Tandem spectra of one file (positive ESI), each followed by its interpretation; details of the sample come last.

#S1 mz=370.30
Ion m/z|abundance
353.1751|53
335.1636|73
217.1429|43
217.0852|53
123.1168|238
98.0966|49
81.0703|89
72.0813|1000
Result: Small ions: 123.1168 C9H15+, 81.0703 C6H9+, 72.0813 C4H10N+. No formula scored well. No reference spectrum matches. Retention 3.6 min.

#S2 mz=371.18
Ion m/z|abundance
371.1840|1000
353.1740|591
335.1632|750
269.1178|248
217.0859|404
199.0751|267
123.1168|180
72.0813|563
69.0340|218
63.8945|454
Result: Small ions: 123.1168 C9H15+, 72.0813 C4H10N+, 69.0340 C4H5O+. No formula scored well. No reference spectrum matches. Retention 3.6 min.

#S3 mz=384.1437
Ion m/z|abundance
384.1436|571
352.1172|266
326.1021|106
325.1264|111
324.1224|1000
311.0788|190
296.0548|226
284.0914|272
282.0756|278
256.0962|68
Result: No formula scored well. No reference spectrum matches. Retention 3.6 min.

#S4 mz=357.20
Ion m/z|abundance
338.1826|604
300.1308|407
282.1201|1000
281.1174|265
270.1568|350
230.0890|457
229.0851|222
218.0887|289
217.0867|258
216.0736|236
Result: No formula scored well. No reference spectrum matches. Retention 3.3 min.

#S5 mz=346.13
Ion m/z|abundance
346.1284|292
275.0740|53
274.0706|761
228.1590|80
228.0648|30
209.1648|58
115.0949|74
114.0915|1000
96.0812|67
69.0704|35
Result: Small ions: 114.0915 C6H12NO+, 96.0812 C6H10N+. No formula scored well. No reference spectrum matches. Retention 2.7 min.

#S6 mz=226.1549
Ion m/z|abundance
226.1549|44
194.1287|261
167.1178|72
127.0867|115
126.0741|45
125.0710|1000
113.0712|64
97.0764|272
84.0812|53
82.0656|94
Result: Small ions: 127.0867 C6H11N2O+, 125.0710 C6H9N2O+, 113.0712 C5H9N2O+, 97.0764 C5H9N2+, 84.0812 C5H10N+, 82.0656 C5H8N+. No formula scored well. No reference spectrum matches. Retention 3.3 min.

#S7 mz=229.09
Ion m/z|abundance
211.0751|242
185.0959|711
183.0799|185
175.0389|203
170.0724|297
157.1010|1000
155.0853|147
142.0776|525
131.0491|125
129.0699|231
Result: Small ions: 157.1010 C12H13+, 155.0853 C12H11+. No formula scored well. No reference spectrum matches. Retention 3.2 min.

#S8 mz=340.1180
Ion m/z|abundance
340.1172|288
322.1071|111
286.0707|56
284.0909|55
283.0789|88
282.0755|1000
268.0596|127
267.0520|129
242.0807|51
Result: No formula scored well. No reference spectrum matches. Retention 3.2 min.

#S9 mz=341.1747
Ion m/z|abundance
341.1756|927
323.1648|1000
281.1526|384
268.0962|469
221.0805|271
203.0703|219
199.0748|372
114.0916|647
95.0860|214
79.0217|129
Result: Small ions: 114.0916 C6H12NO+, 95.0860 C7H11+. No formula scored well. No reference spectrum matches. Retention 3.1 min.

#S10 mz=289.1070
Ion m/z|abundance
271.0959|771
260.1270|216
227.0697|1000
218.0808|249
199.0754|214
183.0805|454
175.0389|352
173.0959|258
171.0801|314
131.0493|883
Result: No formula scored well. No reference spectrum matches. Retention 3.4 min.

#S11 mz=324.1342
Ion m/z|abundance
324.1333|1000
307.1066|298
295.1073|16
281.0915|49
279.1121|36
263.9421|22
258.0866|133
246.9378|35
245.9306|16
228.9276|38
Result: No formula scored well. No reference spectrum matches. Retention 2.8 min.

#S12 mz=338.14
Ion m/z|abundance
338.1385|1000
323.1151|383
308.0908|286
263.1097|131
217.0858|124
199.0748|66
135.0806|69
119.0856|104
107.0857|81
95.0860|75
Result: Small ions: 135.0806 C9H11O+, 119.0856 C9H11+, 107.0857 C8H11+, 95.0860 C7H11+. No formula scored well. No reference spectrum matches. Retention 3.2 min.

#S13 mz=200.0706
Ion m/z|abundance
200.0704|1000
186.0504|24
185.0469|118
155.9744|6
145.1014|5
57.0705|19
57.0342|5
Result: Small ions: 57.0705 C4H9+. No formula scored well. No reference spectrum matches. Retention 3.7 min.

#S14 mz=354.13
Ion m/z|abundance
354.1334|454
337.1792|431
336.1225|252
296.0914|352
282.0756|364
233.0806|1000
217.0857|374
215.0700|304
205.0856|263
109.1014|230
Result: Small ions: 109.1014 C8H13+. No formula scored well. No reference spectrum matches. Retention 3.1 min.

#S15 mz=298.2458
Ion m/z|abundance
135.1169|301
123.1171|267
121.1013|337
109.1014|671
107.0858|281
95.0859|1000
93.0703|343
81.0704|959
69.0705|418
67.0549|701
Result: Tentative composition C18H33O3+. The selected precursor is its M+1 isotope peak. Retention 3.5 min.

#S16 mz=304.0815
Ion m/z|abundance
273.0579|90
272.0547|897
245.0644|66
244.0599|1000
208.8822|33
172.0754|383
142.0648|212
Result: Small ions: 142.0648 C10H8N+. No formula scored well. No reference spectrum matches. Retention 2.8 min.

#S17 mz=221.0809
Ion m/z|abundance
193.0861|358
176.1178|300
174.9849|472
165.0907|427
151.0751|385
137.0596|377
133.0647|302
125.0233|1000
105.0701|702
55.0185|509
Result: Small ions: 125.0233 C6H5O3+, 105.0701 C8H9+, 55.0185 C3H3O+. No formula scored well. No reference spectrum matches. Retention 3.4 min.

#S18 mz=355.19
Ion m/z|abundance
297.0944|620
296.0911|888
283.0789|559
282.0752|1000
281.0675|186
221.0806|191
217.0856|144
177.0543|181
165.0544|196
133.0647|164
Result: No formula scored well. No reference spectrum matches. Retention 3.1 min.

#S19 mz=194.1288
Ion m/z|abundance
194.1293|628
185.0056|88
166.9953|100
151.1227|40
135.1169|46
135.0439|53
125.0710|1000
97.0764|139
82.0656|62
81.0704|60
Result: Small ions: 125.0710 C6H9N2O+, 97.0764 C5H9N2+, 82.0656 C5H8N+, 81.0704 C6H9+. No formula scored well. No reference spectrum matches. Retention 3.3 min.

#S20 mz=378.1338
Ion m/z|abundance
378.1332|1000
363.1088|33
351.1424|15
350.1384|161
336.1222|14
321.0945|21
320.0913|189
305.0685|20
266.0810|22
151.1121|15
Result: Small ions: 151.1121 C10H15O+. No formula scored well. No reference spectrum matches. Retention 3.7 min.

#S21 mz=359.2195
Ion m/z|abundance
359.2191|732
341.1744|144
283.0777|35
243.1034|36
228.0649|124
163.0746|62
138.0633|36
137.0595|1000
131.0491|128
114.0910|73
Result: No formula scored well. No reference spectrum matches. Retention 3.2 min.

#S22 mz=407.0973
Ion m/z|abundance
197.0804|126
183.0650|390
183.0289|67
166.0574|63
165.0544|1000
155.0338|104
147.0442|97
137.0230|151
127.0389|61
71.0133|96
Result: Small ions: 127.0389 C6H7O3+, 71.0133 C3H3O2+. No formula scored well. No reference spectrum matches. Retention 3.4 min.

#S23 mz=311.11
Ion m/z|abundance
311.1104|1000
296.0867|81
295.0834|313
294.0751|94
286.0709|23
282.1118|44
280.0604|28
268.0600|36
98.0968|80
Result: Tentative composition C18H16NO4+. The selected precursor is its M+1 isotope peak. Retention 3.6 min.

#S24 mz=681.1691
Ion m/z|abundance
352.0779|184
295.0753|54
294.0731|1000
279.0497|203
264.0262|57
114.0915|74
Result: Small ions: 114.0915 C6H12NO+. No formula scored well. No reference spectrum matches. Retention 2.7 min.

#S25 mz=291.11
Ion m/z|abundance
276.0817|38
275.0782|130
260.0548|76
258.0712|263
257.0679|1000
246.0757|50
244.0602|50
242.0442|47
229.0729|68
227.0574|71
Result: No formula scored well. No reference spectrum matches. Retention 3.5 min.

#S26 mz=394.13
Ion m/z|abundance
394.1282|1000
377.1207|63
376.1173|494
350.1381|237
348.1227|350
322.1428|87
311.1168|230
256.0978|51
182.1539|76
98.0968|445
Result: Small ions: 98.0968 C6H12N+. No formula scored well. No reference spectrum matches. Retention 3.3 min.

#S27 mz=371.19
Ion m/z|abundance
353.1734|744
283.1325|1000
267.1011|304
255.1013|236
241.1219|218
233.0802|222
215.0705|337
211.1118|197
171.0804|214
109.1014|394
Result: Small ions: 109.1014 C8H13+. No formula scored well. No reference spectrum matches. Retention 3.5 min.

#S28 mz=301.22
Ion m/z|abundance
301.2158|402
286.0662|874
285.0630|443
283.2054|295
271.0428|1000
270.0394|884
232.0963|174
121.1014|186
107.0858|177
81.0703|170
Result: Small ions: 81.0703 C6H9+. No formula scored well. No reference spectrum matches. Retention 3.1 min.

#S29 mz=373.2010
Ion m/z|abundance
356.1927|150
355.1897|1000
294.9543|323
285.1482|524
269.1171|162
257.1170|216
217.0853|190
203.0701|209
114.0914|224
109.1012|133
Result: Small ions: 114.0914 C6H12NO+, 109.1012 C8H13+. No formula scored well. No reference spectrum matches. Retention 2.7 min.

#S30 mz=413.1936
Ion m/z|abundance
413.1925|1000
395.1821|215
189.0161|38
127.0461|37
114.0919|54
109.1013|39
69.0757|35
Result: Small ions: 114.0919 C6H12NO+, 109.1013 C8H13+. No formula scored well. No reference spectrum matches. Retention 3.2 min.

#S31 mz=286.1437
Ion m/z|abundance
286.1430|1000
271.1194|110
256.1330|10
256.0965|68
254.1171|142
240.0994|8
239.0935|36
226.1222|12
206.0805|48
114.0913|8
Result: Small ions: 114.0913 C6H12NO+. No formula scored well. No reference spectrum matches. Retention 2.8 min.

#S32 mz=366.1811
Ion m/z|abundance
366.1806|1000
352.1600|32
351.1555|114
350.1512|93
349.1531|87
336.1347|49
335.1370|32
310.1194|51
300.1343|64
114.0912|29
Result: No formula scored well. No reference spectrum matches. Retention 2.8 min.

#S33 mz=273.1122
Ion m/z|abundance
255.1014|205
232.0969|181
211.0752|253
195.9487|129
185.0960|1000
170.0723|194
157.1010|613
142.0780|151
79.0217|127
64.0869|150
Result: Small ions: 157.1010 C12H13+. No formula scored well. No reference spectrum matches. Retention 3.2 min.

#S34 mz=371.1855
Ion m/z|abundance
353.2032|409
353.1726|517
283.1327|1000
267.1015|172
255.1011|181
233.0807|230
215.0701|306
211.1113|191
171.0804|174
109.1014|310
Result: Small ions: 109.1014 C8H13+. No formula scored well. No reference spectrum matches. Retention 3.5 min.

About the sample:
Organism: Euphorbiaceae
MS platform: Q-Exactive Plus
Preparation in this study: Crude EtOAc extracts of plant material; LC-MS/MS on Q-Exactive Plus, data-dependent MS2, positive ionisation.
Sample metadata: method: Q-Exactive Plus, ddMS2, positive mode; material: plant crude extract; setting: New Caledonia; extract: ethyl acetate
Title: New Caledonian Euphorbiaceae part2
MassIVE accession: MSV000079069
